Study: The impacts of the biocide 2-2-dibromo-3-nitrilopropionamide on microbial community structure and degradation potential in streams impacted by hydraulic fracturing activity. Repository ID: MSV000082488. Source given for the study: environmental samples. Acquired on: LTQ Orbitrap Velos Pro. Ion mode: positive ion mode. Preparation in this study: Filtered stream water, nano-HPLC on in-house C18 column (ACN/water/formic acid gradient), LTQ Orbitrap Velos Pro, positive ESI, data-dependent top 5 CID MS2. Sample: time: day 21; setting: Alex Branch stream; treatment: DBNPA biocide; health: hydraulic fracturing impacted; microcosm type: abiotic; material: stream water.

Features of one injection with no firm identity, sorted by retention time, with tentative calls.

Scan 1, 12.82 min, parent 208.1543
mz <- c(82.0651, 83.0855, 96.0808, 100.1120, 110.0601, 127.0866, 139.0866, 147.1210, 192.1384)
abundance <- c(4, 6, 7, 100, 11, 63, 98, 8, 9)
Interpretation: The ion is C9H22NO4+. A better scan would help confirm this. Much of the strong signal is not assigned to this ion.

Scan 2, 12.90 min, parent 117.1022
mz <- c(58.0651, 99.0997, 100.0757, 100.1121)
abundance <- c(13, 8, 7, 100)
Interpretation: Assigned ions: 100.0757 C5H10NO+, 58.0651 C3H8N+. Ion C5H13N2O+, likely [M+H]+ of C5H12N2O; structure open. Much of the strong signal is not assigned to this ion.

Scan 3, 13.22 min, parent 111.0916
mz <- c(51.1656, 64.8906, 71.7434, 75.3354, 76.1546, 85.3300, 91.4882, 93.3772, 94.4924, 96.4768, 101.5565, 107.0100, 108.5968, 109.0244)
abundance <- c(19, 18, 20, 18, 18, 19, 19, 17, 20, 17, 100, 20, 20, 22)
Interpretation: The ion is C6H11N2+. Much of the strong signal is not assigned to this ion.

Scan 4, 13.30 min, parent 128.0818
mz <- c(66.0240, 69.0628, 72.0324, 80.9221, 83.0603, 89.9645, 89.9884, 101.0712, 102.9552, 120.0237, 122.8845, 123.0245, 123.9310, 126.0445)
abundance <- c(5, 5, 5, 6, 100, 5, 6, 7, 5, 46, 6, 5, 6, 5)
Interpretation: Neutral losses: CH3NO to 83.0603. Small ions: 101.0712 C4H9N2O+, 83.0603 C4H7N2+. No confident formula. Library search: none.

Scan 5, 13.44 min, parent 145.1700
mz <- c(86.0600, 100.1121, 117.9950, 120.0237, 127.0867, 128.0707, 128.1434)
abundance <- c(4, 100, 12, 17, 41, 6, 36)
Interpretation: Neutral losses: NH3 to 128.1434, C2H7N to 100.1121. Ion C8H21N2+, likely [M+H]+ of C8H20N2; structure open. A better scan would help confirm this. Confidence 0.86.
Possible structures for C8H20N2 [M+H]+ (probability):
N',N'-diethylbutane-1,4-diamine, CCN(CC)CCCCN: 0.16
other: 0.84

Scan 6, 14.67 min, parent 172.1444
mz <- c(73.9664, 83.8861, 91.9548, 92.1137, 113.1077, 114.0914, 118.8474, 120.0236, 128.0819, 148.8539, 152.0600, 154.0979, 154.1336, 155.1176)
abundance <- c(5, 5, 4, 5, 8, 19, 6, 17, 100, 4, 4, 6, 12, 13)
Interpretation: Neutral losses: NH3 to 155.1176, H2O to 154.1336. Peaks explained: 128.0819 C5H10N3O+, 114.0914 C6H12NO+. Ion C8H18N3O+, likely [M+H]+ of C8H17N3O; structure open. Confidence 0.77.
Possible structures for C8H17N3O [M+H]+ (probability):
(heptan-4-ylideneamino)urea, CCCC(CCC)=NNC(N)=O: 0.05
[(E)-[(2R)-2-methylhexylidene]amino]urea, CCCCC(C)C=NNC(N)=O: 0.04
2,3-diamino-1-piperidin-1-ylpropan-1-one, NCC(N)C(=O)N1CCCCC1: 0.03
other: 0.88

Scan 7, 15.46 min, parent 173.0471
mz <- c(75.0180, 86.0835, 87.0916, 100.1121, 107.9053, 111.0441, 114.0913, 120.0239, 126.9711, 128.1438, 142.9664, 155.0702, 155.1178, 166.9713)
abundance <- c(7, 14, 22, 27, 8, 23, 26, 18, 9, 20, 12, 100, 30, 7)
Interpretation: No confident formula. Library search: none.

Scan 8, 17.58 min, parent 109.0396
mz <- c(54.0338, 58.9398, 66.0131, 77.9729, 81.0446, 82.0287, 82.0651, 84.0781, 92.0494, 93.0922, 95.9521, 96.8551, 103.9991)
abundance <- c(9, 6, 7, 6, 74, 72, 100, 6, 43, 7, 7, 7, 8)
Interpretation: Neutral losses: HCN to 82.0287, CO to 81.0446. Fragment formulas: 82.0287 C4H4NO+, 81.0446 C4H5N2+, 54.0338 C3H4N+. Ion C5H5N2O+, likely [M+H]+ of C5H4N2O; structure open. Confidence 0.79.

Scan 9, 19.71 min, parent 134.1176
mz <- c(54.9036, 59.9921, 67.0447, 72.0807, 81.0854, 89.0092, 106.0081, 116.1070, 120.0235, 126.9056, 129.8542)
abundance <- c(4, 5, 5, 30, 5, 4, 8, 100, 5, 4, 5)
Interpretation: Neutral losses: H2O to 116.1070. Tentative composition C6H16NO2+. This spectrum alone may not be enough to confirm it. Confidence 0.84.

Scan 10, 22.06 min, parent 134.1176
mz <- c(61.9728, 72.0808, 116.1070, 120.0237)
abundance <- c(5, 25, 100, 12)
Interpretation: Neutral losses: H2O to 116.1070. Tentative composition C6H16NO2+. Another ion of the same compound would help confirm this. Confidence 0.80.

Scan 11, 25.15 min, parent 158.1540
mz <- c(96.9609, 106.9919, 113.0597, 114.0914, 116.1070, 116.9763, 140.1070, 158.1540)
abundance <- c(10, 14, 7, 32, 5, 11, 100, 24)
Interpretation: Assigned ions: 116.1070 C6H14NO+, 114.0914 C6H12NO+. Ion C9H20NO+, likely [M+H]+ of C9H19NO; structure open. Much of the strong signal is not assigned to this ion.

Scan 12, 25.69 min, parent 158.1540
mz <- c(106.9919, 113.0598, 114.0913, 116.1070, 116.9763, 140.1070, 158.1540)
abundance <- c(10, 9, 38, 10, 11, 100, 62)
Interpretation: Assigned ions: 116.1070 C6H14NO+, 114.0913 C6H12NO+. Ion C9H20NO+, likely [M+H]+ of C9H19NO; structure open. Much of the strong signal is not assigned to this ion.

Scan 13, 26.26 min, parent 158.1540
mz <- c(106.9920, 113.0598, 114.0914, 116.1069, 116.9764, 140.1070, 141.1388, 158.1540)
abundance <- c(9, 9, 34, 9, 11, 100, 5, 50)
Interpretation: Assigned ions: 116.1069 C6H14NO+, 114.0914 C6H12NO+. Ion C9H20NO+, likely [M+H]+ of C9H19NO; structure open. Much of the strong signal is not assigned to this ion.

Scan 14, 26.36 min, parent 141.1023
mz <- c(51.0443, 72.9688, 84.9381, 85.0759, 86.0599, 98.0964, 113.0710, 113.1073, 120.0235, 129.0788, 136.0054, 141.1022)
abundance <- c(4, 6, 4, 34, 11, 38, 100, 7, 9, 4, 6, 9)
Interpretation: Neutral losses: C2H4 to 113.0710, HNCO to 98.0964. Ion C7H13N2O+, likely [M+H]+ of C7H12N2O; structure open. Confidence 0.82.

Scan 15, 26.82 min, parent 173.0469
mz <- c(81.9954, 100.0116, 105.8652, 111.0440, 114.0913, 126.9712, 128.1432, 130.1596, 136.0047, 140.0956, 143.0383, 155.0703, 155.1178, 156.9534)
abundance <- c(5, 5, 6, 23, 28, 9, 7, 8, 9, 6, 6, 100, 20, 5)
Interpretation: No confident formula. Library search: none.
